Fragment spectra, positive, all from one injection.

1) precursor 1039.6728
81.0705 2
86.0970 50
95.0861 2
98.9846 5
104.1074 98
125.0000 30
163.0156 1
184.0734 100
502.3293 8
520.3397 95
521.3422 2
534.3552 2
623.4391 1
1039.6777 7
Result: Ion formula probably C52H101N2O14P2+. Class: Glycerophospholipids. Estimated probability 0.84. CE 27.5.
Assigned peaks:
  m/z 1039.6777 C52H101N2O14P2+ precursor
  m/z 502.3293 C26H49NO6P+
  m/z 184.0734 C5H15NO4P+
  m/z 125.0000 C2H6O4P+
  m/z 104.1074 C5H14NO+
  m/z 98.9846 H4O4P+
  m/z 86.0970 C5H12N+

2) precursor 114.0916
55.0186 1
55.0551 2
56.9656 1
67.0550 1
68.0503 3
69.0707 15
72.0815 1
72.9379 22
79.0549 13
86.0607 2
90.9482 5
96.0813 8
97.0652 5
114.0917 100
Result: [M+H]+ of C6H11NO; best candidate, uncertain: Caprolactam, OC1=NCCCCC1. Estimated probability 0.67. CE 27.5.
Assigned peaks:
  m/z 114.0917 C6H12NO+ precursor
  m/z 97.0652 C6H9O+ (loss of NH3)
  m/z 96.0813 C6H10N+ (loss of H2O)
  m/z 86.0607 C4H8NO+ (loss of C2H4)
  m/z 79.0549 C6H7+ (loss of H2O + NH3)
  m/z 72.0815 C4H10N+ (loss of C2H2O)
  m/z 69.0707 C5H9+ (loss of CH3NO)
  m/z 68.0503 C4H6N+ (loss of C2H6O)
  m/z 67.0550 C5H7+ (loss of CH5NO)
  m/z 55.0551 C4H7+ (loss of C2H5NO)
  m/z 55.0186 C3H3O+ (loss of C3H9N)
Possible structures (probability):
  Caprolactam, OC1=NCCCCC1 as [M+H]+, p=67%
  Aminocaproic acid, NCCCCCC(=O)O as [M+H-H2O]+, p=4%
  none of these, p=29%

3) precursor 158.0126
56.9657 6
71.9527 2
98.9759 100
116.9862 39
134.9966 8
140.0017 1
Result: Reads as calcium adduct ion (CaC4H8NO3+). Estimated probability 0.91. CE 27.5.

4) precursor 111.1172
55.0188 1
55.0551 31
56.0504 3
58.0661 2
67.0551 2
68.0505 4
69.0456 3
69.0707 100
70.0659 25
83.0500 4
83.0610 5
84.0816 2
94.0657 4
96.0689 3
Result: Neutral losses: C3H6 to 69.0707, C4H8 to 55.0551. CE 27.5.

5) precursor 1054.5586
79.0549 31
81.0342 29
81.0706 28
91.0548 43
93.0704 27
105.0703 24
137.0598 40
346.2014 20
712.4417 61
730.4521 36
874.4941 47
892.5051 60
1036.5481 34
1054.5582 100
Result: By mass alone: 105.0703 C8H9+, 93.0704 C7H9+, 91.0548 C7H7+, 81.0706 C6H9+, 81.0342 C5H5O+, 79.0549 C6H7+. Often a marker: 91.0548 (benzyl or tropylium); isomers are possible. CE 27.5.

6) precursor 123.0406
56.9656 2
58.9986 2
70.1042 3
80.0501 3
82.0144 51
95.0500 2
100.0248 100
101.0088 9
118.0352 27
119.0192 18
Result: Reads as magnesium adduct ion (MgC4H7N2O+). Estimated probability 0.82. CE 27.5.

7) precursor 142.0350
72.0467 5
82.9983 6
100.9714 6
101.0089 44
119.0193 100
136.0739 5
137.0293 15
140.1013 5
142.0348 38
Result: Reads as magnesium adduct ion (MgC4H8NO3+). Estimated probability 0.95. CE 27.5.

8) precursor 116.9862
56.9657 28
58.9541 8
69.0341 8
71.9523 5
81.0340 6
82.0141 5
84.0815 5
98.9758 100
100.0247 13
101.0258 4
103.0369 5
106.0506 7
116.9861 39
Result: Neutral losses: H2O to 98.9758, C2H4O2 to 56.9657. CE 27.5.

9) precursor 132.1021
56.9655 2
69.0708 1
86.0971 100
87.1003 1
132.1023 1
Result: Tentatively Leucine, CC(C)CC(N)C(=O)O or a related isomer (C6H13NO2, [M+H]+). Class: Carboxylic acids and derivatives. Estimated probability 0.56. CE 27.5.
Assigned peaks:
  m/z 132.1023 C6H14NO2+ precursor
  m/z 86.0971 C5H12N+ (loss of CH2O2)
Possible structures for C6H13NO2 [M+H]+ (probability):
  Leucine, CC(C)CC(N)C(=O)O, p=56%
  Isoleucine, CCC(C)C(N)C(=O)O, p=8%
  none of these, p=36%

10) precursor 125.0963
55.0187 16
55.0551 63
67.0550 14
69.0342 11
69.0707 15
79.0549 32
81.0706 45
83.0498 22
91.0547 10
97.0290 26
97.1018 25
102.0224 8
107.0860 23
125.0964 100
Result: Ion C8H13O+, likely [M+H]+ of C8H12O; structure open. Estimated probability 0.77. CE 27.5.
Assigned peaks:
  m/z 125.0964 C8H13O+ precursor
  m/z 107.0860 C8H11+ (loss of H2O)
  m/z 97.1018 C7H13+ (loss of CO)
  m/z 91.0547 C7H7+ (loss of CH6O)
  m/z 83.0498 C5H7O+ (loss of C3H6)
  m/z 81.0706 C6H9+ (loss of C2H4O)
  m/z 79.0549 C6H7+ (loss of C2H6O)
  m/z 69.0707 C5H9+ (loss of C3H4O)
  m/z 69.0342 C4H5O+ (loss of C4H8)
  m/z 67.0550 C5H7+ (loss of C3H6O)
  m/z 55.0551 C4H7+ (loss of C4H6O)
  m/z 55.0187 C3H3O+ (loss of C5H10)

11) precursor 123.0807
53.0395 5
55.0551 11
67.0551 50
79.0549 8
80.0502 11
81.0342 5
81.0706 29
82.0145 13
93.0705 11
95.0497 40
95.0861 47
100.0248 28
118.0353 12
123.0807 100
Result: Ion C8H11O+, likely [M+H]+ of C8H10O; structure open. Estimated probability 0.73. CE 27.5.
Assigned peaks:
  m/z 123.0807 C8H11O+ precursor
  m/z 95.0861 C7H11+ (loss of CO)
  m/z 95.0497 C6H7O+ (loss of C2H4)
  m/z 93.0705 C7H9+ (loss of CH2O)
  m/z 81.0706 C6H9+ (loss of C2H2O)
  m/z 81.0342 C5H5O+ (loss of C3H6)
  m/z 79.0549 C6H7+ (loss of C2H4O)
  m/z 67.0551 C5H7+ (loss of C3H4O)
  m/z 55.0551 C4H7+ (loss of C4H4O)
  m/z 53.0395 C4H5+ (loss of C4H6O)

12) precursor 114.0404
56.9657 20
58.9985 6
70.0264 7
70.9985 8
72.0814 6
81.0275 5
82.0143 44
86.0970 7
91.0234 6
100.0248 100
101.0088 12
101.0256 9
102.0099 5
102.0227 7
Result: Reads as magnesium adduct ion (MgC3H8NO2+). Estimated probability 0.68. CE 27.5.

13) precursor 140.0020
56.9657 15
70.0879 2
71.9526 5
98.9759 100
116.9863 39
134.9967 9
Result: Likely inorganic or metal-containing ion. Estimated probability 0.80. CE 27.5.

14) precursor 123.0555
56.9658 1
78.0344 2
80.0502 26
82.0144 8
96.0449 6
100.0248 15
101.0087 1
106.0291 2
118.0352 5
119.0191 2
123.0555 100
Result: [M+H]+ of C6H6N2O, probably Nicotinamide, NC(=O)c1cccnc1. Class: Pyridines and derivatives. Estimated probability 0.88. CE 27.5.
Assigned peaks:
  m/z 123.0555 C6H7N2O+ precursor
  m/z 106.0291 C6H4NO+ (loss of NH3)
  m/z 96.0449 C5H6NO+ (loss of HCN)
  m/z 80.0502 C5H6N+ (loss of HNCO)
  m/z 78.0344 C5H4N+ (loss of CH3NO)
Possible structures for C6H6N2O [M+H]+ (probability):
  Nicotinamide, NC(=O)c1cccnc1, p=88%
  Isonicotinamide, NC(=O)c1ccncc1, p=4%
  none of these, p=8%

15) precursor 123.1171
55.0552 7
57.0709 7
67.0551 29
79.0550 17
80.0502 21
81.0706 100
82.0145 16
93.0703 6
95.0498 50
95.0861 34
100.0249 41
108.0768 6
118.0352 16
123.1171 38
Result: Ion formula probably C9H15+. This spectrum alone may not be enough to confirm it. Estimated probability 0.58. CE 27.5.
Assigned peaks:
  m/z 123.1171 C9H15+ precursor
  m/z 95.0861 C7H11+ (loss of C2H4)
  m/z 93.0703 C7H9+ (loss of C2H6)
  m/z 81.0706 C6H9+ (loss of C3H6)
  m/z 79.0550 C6H7+ (loss of C3H8)
  m/z 67.0551 C5H7+ (loss of C4H8)
  m/z 57.0709 C4H9+ (loss of C5H6)
  m/z 55.0552 C4H7+ (loss of C5H8)

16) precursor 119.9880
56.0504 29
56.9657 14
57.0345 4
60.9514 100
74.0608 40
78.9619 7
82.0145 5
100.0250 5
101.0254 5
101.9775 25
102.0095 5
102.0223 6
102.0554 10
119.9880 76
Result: Neutral losses: H2O to 101.9775. CE 27.5.

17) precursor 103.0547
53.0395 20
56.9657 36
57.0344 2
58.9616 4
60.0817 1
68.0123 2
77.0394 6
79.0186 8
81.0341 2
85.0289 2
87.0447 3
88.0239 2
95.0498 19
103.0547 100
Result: Unknown. CE 27.5.

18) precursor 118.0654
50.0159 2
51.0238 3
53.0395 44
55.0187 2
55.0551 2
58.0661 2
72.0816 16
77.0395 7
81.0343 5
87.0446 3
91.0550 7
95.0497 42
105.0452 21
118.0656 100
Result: The ion is C8H8N+. CE 27.5.

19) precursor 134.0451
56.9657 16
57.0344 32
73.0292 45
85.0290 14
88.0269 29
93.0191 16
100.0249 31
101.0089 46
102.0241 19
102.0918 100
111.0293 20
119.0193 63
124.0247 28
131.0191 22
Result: Ion formula probably C4H8NO4+. This spectrum alone may not be enough to confirm it. Some main peaks are unassigned, so the spectrum may be mixed. CE 27.5.

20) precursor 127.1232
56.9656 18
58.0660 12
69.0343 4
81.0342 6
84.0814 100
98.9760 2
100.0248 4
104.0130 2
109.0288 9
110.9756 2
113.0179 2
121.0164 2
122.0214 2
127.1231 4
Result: Ion formula probably C7H15N2+. This spectrum alone may not be enough to confirm it. Estimated probability 0.84. CE 27.5.
Assigned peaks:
  m/z 127.1231 C7H15N2+ precursor
  m/z 84.0814 C5H10N+ (loss of C2H5N)
  m/z 58.0660 C3H8N+ (loss of C4H7N)

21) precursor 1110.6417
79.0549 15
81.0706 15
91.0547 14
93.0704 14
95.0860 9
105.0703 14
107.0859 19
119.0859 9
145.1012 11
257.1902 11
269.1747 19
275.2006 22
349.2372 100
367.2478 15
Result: Ion formula probably C54H96NO22+. Class: Steroids and steroid derivatives. Estimated probability 0.59. CE 27.5.
Assigned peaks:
  m/z 275.2006 C18H27O2+
  m/z 269.1747 C15H25O4+
  m/z 257.1902 C18H25O+
  m/z 145.1012 C11H13+
  m/z 119.0859 C9H11+
  m/z 107.0859 C8H11+
  m/z 105.0703 C8H9+
  m/z 95.0860 C7H11+
  m/z 93.0704 C7H9+
  m/z 91.0547 C7H7+
  m/z 81.0706 C6H9+
  m/z 79.0549 C6H7+

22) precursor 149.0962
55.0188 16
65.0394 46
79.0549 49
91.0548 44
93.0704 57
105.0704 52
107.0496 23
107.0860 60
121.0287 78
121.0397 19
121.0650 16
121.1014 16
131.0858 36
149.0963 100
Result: The ion is C10H13O+. Estimated probability 1.00. CE 27.5.
Assigned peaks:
  m/z 149.0963 C10H13O+ precursor
  m/z 131.0858 C10H11+ (loss of H2O)
  m/z 121.1014 C9H13+ (loss of CO)
  m/z 121.0650 C8H9O+ (loss of C2H4)
  m/z 107.0860 C8H11+ (loss of C2H2O)
  m/z 107.0496 C7H7O+ (loss of C3H6)
  m/z 105.0704 C8H9+ (loss of C2H4O)
  m/z 93.0704 C7H9+ (loss of C3H4O)
  m/z 91.0548 C7H7+ (loss of C3H6O)
  m/z 79.0549 C6H7+ (loss of C4H6O)
  m/z 65.0394 C5H5+ (loss of C5H8O)
  m/z 55.0188 C3H3O+ (loss of C7H10)

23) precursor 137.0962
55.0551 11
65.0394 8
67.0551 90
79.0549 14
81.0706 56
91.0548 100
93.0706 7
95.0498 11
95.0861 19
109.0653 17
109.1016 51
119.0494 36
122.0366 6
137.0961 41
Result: Ion formula probably C9H13O+. This spectrum alone may not be enough to confirm it. Estimated probability 0.81. CE 27.5.
Assigned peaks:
  m/z 137.0961 C9H13O+ precursor
  m/z 109.1016 C8H13+ (loss of CO)
  m/z 109.0653 C7H9O+ (loss of C2H4)
  m/z 95.0861 C7H11+ (loss of C2H2O)
  m/z 95.0498 C6H7O+ (loss of C3H6)
  m/z 93.0706 C7H9+ (loss of C2H4O)
  m/z 91.0548 C7H7+ (loss of C2H6O)
  m/z 81.0706 C6H9+ (loss of C3H4O)
  m/z 79.0549 C6H7+ (loss of C3H6O)
  m/z 67.0551 C5H7+ (loss of C4H6O)
  m/z 65.0394 C5H5+ (loss of C4H8O)
  m/z 55.0551 C4H7+ (loss of C5H6O)

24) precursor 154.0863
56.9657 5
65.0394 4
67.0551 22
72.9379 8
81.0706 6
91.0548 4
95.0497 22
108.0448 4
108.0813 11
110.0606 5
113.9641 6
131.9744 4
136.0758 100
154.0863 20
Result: Ion C8H12NO2+, likely [M+H]+ of C8H11NO2; structure open. Estimated probability 0.85. CE 27.5.
Assigned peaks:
  m/z 154.0863 C8H12NO2+ precursor
  m/z 136.0758 C8H10NO+ (loss of H2O)
  m/z 110.0606 C6H8NO+ (loss of C2H4O)
  m/z 108.0813 C7H10N+ (loss of CH2O2)
  m/z 95.0497 C6H7O+ (loss of C2H5NO)
  m/z 91.0548 C7H7+ (loss of CH5NO2)
  m/z 81.0706 C6H9+ (loss of C2H3NO2)
  m/z 67.0551 C5H7+ (loss of C3H5NO2)
  m/z 65.0394 C5H5+ (loss of C3H7NO2)

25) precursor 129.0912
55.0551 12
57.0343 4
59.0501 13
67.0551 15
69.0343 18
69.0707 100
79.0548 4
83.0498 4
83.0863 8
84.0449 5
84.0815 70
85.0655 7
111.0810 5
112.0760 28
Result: Neutral losses: C2H4O2 to 69.0707. By mass alone: 85.0655 C5H9O+, 84.0815 C5H10N+, 84.0449 C4H6NO+, 83.0863 C6H11+. Often a marker: 84.0815 (lysine or pipecolate immonium); isomers are possible. CE 27.5.

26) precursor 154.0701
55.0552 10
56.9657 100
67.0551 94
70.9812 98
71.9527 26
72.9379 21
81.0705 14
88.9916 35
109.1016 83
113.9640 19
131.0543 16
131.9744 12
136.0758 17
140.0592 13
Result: By mass alone: 81.0705 C6H9+. CE 27.5.

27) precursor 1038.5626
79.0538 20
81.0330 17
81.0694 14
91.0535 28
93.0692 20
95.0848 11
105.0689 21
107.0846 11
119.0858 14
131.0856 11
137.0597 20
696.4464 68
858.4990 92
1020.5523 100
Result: Ion formula probably C53H84NO19+. Estimated probability 0.57. CE 27.5.
Assigned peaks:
  m/z 1020.5523 C53H82NO18+ (loss of H2O)
  m/z 858.4990 C44H74O16+•
  m/z 696.4464 C38H64O11+•
  m/z 137.0597 C8H9O2+
  m/z 131.0856 C10H11+
  m/z 119.0858 C9H11+
  m/z 91.0535 C7H7+
  m/z 81.0694 C6H9+
  m/z 81.0330 C5H5O+
  m/z 79.0538 C6H7+

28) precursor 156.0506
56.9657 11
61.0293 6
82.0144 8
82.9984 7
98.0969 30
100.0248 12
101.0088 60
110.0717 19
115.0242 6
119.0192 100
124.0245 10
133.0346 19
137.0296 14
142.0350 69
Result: Reads as magnesium adduct ion (MgC5H10NO3+). Estimated probability 0.67. CE 27.5.

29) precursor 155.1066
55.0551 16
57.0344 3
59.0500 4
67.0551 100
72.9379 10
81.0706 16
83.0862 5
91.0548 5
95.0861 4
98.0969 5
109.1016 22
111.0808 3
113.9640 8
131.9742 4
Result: Ion C9H15O2+, likely [M+H]+ of C9H14O2; structure open. Estimated probability 0.84. CE 27.5.
Assigned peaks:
  m/z 109.1016 C8H13+ (loss of CH2O2)
  m/z 91.0548 C7H7+ (loss of C2H8O2)
  m/z 83.0862 C6H11+ (loss of C3H4O2)
  m/z 81.0706 C6H9+ (loss of C3H6O2)
  m/z 67.0551 C5H7+ (loss of C4H8O2)
  m/z 59.0500 C3H7O+ (loss of C6H8O)
  m/z 55.0551 C4H7+

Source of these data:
Species named by the depositors: Boehmeria nivea
MS platform: Q Exactive
Title: Reference metabolome of Boehmeria nivea, several tissues, redundant spectra removed
